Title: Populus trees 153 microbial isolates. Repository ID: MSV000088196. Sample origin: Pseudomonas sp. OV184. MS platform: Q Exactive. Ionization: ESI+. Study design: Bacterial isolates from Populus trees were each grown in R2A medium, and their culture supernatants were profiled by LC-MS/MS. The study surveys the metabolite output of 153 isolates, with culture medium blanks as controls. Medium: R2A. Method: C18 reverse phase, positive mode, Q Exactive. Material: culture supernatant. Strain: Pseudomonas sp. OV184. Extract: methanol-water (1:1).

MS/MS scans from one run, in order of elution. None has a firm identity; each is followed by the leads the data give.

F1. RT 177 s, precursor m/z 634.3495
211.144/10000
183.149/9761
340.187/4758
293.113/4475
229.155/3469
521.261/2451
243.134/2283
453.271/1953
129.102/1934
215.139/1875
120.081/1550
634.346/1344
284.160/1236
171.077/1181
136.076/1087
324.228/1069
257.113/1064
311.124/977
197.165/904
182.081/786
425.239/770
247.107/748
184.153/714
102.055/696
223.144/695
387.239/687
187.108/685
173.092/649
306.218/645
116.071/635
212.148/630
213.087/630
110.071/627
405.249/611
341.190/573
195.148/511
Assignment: Tentative formulas, best first: C36H48N3O7+ (score 0.16, explains 95%). Fragments with one fitting formula: 173.092 C7H13N2O3+, 171.077 C7H11N2O3+, 136.076 C8H10NO+, 116.071 C5H10NO2+, 110.071 C5H8N3+, 102.055 C4H8NO2+.

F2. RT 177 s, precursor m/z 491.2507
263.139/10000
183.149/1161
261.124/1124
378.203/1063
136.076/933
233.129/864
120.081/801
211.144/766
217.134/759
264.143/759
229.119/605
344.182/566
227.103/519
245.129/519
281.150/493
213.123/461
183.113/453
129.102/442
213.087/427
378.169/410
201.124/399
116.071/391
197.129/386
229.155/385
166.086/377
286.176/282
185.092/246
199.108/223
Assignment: [M+H]+ of C24H34N4O7; a weak lead is CCC(C)C(NC(=O)C(N)CC(=O)O)C(=O)N1CCCC1C(=O)NC(Cc1ccccc1)C(=O)O or something close to it. Estimated probability 0.51.
Fragment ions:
- 136.076 = C8H10NO+
- 183.113 = C9H15N2O2+
- 183.149 = C10H19N2O+
- 211.144 = C11H19N2O2+
- 213.087 = C9H13N2O4+
- 213.123 = C10H17N2O3+
- 217.134 = C13H17N2O+
- 227.103 = C10H15N2O4+
- 229.119 = C10H17N2O4+
- 233.129 = C13H17N2O2+
- 245.129 = C14H17N2O2+
- 261.124 = C14H17N2O3+
- 263.139 = C14H19N2O3+
- 281.150 = C14H21N2O4+
- 344.182 = C15H26N3O6+ (C9H9NO lost)
- 378.169 = C23H24NO4+ (CH11N3O3 lost)
- 378.203 = C19H28N3O5+ (C5H7NO2 lost)

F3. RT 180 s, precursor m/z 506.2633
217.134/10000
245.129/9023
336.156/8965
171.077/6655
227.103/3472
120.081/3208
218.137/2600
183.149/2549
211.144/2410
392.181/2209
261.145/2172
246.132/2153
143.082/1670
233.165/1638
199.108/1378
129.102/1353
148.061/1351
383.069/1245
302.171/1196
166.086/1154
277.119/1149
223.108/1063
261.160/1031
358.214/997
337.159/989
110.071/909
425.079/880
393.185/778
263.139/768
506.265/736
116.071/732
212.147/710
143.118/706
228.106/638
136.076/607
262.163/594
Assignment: Fragments with one fitting formula: 171.077 C7H11N2O3+, 148.061 C5H10NO4+, 143.118 C7H15N2O+, 143.082 C6H11N2O2+, 136.076 C8H10NO+, 116.071 C5H10NO2+, 110.071 C5H8N3+.

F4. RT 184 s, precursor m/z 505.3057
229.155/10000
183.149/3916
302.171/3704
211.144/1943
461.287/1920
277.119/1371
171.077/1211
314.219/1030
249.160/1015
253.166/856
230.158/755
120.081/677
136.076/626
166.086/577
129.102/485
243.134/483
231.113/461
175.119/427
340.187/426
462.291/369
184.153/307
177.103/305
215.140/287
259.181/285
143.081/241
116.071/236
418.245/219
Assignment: Tentative formulas, best first: C23H45N4O6S+ (score 0.26, explains 87%). Fragments with one fitting formula: 171.077 C7H11N2O3+, 136.076 C8H10NO+.

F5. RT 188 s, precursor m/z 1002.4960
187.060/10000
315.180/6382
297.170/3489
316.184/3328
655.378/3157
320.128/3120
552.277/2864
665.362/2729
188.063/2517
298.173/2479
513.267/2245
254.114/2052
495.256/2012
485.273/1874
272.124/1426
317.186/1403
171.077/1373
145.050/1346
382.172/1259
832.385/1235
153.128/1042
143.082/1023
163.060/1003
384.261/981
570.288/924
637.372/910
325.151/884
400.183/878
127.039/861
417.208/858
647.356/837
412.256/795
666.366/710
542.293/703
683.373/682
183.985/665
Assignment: Fragments with one fitting formula: 171.077 C7H11N2O3+, 163.060 C6H11O5+, 153.128 C10H17O+, 145.050 C6H9O4+, 143.082 C6H11N2O2+, 127.039 C6H7O3+.

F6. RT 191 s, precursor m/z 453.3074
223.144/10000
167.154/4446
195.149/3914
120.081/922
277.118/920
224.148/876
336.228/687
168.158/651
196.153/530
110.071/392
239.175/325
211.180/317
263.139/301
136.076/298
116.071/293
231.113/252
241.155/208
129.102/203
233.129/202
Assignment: C23H41N4O5+; most likely C23H40N4O5 as [M+H]+. No structure assigned. Estimated probability 0.71.
Fragment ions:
- 167.154 = C10H19N2+
- 195.149 = C11H19N2O+
- 223.144 = C12H19N2O2+
- 336.228 = C18H30N3O3+ (C5H11NO2 lost)

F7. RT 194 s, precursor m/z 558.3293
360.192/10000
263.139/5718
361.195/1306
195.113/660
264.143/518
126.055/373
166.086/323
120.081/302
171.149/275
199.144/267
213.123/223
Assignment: Likely CC(C)C(N)C(=O)NC(C(=O)N1CCCC1C(=O)N1CCCC1C(=O)NC(Cc1ccccc1)C(=O)O)C(C)C or a close isomer (C29H43N5O6, [M+H]+). Class: Polypeptides. Estimated probability 0.78.
Structure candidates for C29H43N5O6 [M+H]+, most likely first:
- CC(C)C(N)C(=O)NC(C(=O)N1CCCC1C(=O)N1CCCC1C(=O)NC(Cc1ccccc1)C(=O)O)C(C)C: 0.78
- other: 0.22
Fragment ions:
- 195.113 = C10H15N2O2+
- 263.139 = C14H19N2O3+
- 360.192 = C19H26N3O4+ (C10H18N2O2 lost)

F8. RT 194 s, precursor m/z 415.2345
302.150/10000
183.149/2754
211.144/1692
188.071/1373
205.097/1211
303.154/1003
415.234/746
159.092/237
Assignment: [M+H]+ of C22H30N4O4; a weak lead is CCC(C)C(N)C(=O)N1CCCC1C(=O)NC(Cc1c[nH]c2ccccc12)C(=O)O or something close to it. Estimated probability 0.52.
Structure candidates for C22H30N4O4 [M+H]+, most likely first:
- CC(C)CC(N)C(=O)N1CCCC1C(=O)NC(Cc1c[nH]c2ccccc12)C(=O)O: 0.11
- CCC(C)C(N)C(=O)N1CCCC1C(=O)NC(Cc1c[nH]c2ccccc12)C(=O)O: 0.06
- other: 0.83
Fragment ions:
- 183.149 = C10H19N2O+
- 188.071 = C11H10NO2+
- 205.097 = C11H13N2O2+
- 211.144 = C11H19N2O2+
- 302.150 = C16H20N3O3+ (C6H11NO lost)
- 415.234 = precursor
